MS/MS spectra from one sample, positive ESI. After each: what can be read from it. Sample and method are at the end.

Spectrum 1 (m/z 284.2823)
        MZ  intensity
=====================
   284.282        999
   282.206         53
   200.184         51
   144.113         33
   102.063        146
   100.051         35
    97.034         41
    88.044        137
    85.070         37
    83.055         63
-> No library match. Formula: undetermined. Elutes at 6.4 min.

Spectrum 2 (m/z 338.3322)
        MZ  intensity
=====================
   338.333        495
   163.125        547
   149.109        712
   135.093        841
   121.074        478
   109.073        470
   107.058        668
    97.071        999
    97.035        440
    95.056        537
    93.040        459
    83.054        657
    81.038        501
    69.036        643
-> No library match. Formula: undetermined. Elutes at 6.8 min.

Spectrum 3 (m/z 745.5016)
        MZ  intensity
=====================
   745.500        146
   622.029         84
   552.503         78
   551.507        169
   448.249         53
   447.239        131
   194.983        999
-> Ion formula probably C38H75NaO10P+. Elutes at 6.9 min.

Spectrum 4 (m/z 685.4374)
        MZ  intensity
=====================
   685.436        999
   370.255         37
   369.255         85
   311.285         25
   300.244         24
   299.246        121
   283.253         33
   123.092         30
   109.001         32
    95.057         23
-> Ion formula probably C37H67O7P2+. A better scan would help confirm this. Elutes at 7.1 min.

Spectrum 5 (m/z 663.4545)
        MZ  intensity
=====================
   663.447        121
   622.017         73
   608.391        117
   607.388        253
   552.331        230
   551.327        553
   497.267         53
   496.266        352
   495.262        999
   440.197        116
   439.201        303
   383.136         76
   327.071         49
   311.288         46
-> Ion formula C42H64O4P+; adduct and structure open. A better scan would help confirm this. Elutes at 7.4 min.

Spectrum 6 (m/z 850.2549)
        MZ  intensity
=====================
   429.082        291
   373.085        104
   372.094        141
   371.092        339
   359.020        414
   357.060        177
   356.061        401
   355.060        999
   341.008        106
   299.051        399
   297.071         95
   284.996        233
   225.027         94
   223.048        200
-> Ion formula probably C42H44NO18+. Another ion of the same compound would help confirm this. Elutes at 7.6 min.
Peak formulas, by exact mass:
  429.082 C21H17O10+
  371.092 C23H15O5+
  357.060 C18H13O8+
  284.996 C6H7NO12+•
  223.048 C10H9NO5+•

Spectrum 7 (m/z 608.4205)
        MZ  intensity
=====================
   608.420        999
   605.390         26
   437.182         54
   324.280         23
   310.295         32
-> Ion formula probably C31H64NO6P2+. A better scan would help confirm this. Elutes at 7.9 min.

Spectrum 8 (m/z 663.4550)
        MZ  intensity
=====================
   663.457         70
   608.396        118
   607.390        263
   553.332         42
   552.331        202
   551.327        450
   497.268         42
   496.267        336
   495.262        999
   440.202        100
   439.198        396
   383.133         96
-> Ion formula C42H64O4P+; adduct and structure open. A better scan would help confirm this. Elutes at 8.4 min.

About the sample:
Organism or sample type: Micrococcus sp.
Mass spectrometer: impact HD
Setting: human skin isolate
Material: culture extract of skin isolate
Extract: SPE HLB, 100% MeOH elution
Medium: TSB
Study: Human Skin Microbiome Isolates
Repository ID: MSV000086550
